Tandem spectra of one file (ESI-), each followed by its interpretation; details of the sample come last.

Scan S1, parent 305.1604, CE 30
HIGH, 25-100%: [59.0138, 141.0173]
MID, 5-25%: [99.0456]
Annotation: Tentative composition C14H25O7-. The spectrum may be mixed. It comes off at 5.3 min.
Fragment ions: m/z 99.0456 C5H7O2-; m/z 59.0138 C2H3O2-

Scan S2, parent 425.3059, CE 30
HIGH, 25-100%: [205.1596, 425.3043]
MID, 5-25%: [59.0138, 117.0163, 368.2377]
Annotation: Tentative composition C28H41O3-. The spectrum may be mixed. It comes off at 5.2 min.
Fragment ions: m/z 425.3043 C28H41O3- (precursor); m/z 205.1596 C14H21O-; m/z 59.0138 C2H3O2-

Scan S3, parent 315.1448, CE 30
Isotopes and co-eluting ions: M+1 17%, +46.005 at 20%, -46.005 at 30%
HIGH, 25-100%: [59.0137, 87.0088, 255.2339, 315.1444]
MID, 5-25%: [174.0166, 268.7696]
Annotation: The ion is C15H23O7-. This scan alone may not settle the call. It comes off at 5.2 min.
Fragment ions: m/z 315.1444 C15H23O7- (precursor); m/z 174.0166 C6H6O6-•; m/z 87.0088 C3H3O3-; m/z 59.0137 C2H3O2-

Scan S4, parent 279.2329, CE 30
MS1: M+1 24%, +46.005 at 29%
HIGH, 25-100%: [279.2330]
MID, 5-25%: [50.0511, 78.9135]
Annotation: Tentative composition C18H31O2-. This scan alone may not settle the call. It comes off at 5.2 min.

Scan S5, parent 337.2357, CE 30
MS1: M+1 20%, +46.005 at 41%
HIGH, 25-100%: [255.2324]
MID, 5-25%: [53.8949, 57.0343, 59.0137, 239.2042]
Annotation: Tentative composition C18H34NaO4-. This ion alone may not settle the call. It comes off at 5.3 min.
Fragment ions: m/z 255.2324 C16H31O2- (C2H3NaO2 lost); m/z 59.0137 C2H3O2-; m/z 57.0343 C3H5O-

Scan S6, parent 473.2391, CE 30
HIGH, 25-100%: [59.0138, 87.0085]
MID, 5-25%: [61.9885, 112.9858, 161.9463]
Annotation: Tentative composition C23H37O10-. This scan alone may not settle the call. The spectrum may be mixed. It comes off at 5.2 min.
Fragment ions: m/z 87.0085 C3H3O3-; m/z 59.0138 C2H3O2-

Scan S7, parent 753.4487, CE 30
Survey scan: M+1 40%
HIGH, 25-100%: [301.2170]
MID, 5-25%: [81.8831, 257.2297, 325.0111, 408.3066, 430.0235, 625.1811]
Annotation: Tentatively CCC=CCC=CCC=CCC=CCC=CCCCC(=O)OCC(COP(=O)(O)OC)OC(=O)CCCC=CCC=CCC=CCC=CCC=CCC or a related isomer (C44H67O8P, [M-H]-). This scan alone may not settle the call. It comes off at 5.2 min.
Fragment ions: m/z 325.0111 C13H10O8P-; m/z 301.2170 C20H29O2-
Chance of each structure for C44H67O8P [M-H]-: CCC=CCC=CCC=CCC=CCC=CCCCC(=O)OCC(COP(=O)(O)OC)OC(=O)CCCC=CCC=CCC=CCC=CCC=CCC, p=0.58; not listed, p=0.42

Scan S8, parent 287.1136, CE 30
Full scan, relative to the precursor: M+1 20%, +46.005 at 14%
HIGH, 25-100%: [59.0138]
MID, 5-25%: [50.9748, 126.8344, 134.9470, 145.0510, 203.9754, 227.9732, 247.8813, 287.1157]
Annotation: Tentative composition C13H19O7-. It comes off at 5.2 min.
Fragment ions: m/z 287.1157 C13H19O7- (precursor); m/z 145.0510 C6H9O4-; m/z 59.0138 C2H3O2-

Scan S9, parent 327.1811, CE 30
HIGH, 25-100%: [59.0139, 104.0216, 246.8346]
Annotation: Tentative composition C17H27O6-. The spectrum may be mixed. It comes off at 5.3 min.
Fragment ions: m/z 59.0139 C2H3O2-

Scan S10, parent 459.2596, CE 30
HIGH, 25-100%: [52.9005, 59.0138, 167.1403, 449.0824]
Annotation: Tentative composition C23H39O9-. This scan alone may not settle the call. The spectrum may be mixed. It comes off at 5.3 min.
Fragment ions: m/z 59.0138 C2H3O2-

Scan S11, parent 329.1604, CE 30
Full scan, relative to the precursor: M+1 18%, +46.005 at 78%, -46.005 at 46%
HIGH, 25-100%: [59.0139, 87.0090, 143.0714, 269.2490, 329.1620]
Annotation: Tentative composition C16H25O7-. This scan alone may not settle the call. It comes off at 5.3 min.
Fragment ions: m/z 329.1620 C16H25O7- (precursor); m/z 143.0714 C7H11O3-; m/z 87.0090 C3H3O3-; m/z 59.0139 C2H3O2-

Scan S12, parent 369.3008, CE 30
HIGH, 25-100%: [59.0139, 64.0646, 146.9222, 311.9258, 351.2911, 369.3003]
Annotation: The ion is C22H41O4-. The spectrum may be mixed. It comes off at 5.2 min.

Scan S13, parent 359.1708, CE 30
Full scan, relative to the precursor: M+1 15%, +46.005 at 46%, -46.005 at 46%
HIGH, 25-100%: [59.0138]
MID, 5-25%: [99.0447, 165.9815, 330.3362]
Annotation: Tentative composition C17H27O8-. It comes off at 5.3 min.
Fragment ions: m/z 99.0447 C5H7O2-; m/z 59.0138 C2H3O2-

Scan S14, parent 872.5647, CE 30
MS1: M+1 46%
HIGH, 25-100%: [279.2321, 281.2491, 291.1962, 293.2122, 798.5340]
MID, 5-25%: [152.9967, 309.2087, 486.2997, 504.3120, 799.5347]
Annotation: Tentative composition C46H83NO12P-. Likely class: Glycerophospholipids. It comes off at 5.3 min.
Fragment ions: m/z 486.2997 C25H45NO6P-; m/z 293.2122 C18H29O3-; m/z 291.1962 C18H27O3-; m/z 281.2491 C18H33O2-; m/z 279.2321 C18H31O2-; m/z 152.9967 C3H6O5P-

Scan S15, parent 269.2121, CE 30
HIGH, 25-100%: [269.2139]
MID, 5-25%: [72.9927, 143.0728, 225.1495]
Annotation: Tentative composition C16H29O3-. The spectrum may be mixed. It comes off at 5.2 min.
Fragment ions: m/z 269.2139 C16H29O3- (precursor); m/z 225.1495 C13H21O3- (C3H8 lost); m/z 72.9927 C2HO3-

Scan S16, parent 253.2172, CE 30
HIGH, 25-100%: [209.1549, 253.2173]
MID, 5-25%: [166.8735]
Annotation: The ion is C16H29O2-. This scan alone may not settle the call. The spectrum may be mixed. It comes off at 5.3 min.
Fragment ions: m/z 253.2173 C16H29O2- (precursor); m/z 209.1549 C13H21O2- (C3H8 lost)

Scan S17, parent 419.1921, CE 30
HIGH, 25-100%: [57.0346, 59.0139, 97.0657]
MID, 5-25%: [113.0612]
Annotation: Tentative composition C19H31O10-. This scan alone may not settle the call. The spectrum may be mixed. It comes off at 5.3 min.
Fragment ions: m/z 113.0612 C6H9O2-; m/z 97.0657 C6H9O-; m/z 59.0139 C2H3O2-; m/z 57.0346 C3H5O-

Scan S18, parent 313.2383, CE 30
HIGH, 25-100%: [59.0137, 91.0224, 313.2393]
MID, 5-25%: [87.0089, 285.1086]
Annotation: Tentative composition C18H33O4-. The spectrum may be mixed. It comes off at 5.2 min.
Fragment ions: m/z 313.2393 C18H33O4- (precursor); m/z 87.0089 C3H3O3-; m/z 59.0137 C2H3O2-

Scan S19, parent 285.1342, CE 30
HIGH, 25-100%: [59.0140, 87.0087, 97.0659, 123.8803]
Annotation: Tentative composition C14H21O6-. The spectrum may be mixed. It comes off at 5.2 min.
Fragment ions: m/z 97.0659 C6H9O-; m/z 87.0087 C3H3O3-; m/z 59.0140 C2H3O2-

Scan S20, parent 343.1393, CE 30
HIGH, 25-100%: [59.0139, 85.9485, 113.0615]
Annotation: Tentative composition C16H23O8-. The spectrum may be mixed. It comes off at 5.3 min.
Fragment ions: m/z 113.0615 C6H9O2-; m/z 59.0139 C2H3O2-

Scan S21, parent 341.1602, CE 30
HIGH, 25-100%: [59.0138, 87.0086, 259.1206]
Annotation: Tentative composition C17H25O7-. The spectrum may be mixed. It comes off at 5.3 min.
Fragment ions: m/z 87.0086 C3H3O3-; m/z 59.0138 C2H3O2-

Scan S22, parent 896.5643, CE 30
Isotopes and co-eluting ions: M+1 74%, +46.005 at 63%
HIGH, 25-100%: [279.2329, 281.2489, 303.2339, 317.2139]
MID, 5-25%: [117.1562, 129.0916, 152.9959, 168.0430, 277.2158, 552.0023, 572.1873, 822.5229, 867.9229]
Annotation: Tentative composition C48H83NO12P-. This scan alone may not settle the call. It comes off at 5.3 min.
Fragment ions: m/z 317.2139 C23H27N-•; m/z 281.2489 C18H33O2-; m/z 279.2329 C18H31O2-; m/z 168.0430 C4H11NO4P-; m/z 152.9959 C3H6O5P-; m/z 129.0916 C7H13O2-

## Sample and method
Organism or sample type: Caenorhabditis elegans
Instrument: Thermo Orbitrap ID-X Tribrid
Preparation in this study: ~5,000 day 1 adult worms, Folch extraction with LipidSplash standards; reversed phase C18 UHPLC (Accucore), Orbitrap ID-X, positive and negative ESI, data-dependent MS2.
Run details: genotype: osm-8(dr170) ptr-23(dr180) double mutant; time: day 1 adult; method: negative mode lipidomics, C18; material: whole worms (day 1 adults); medium: NGM plates with OP50, 51 mM NaCl
Dataset: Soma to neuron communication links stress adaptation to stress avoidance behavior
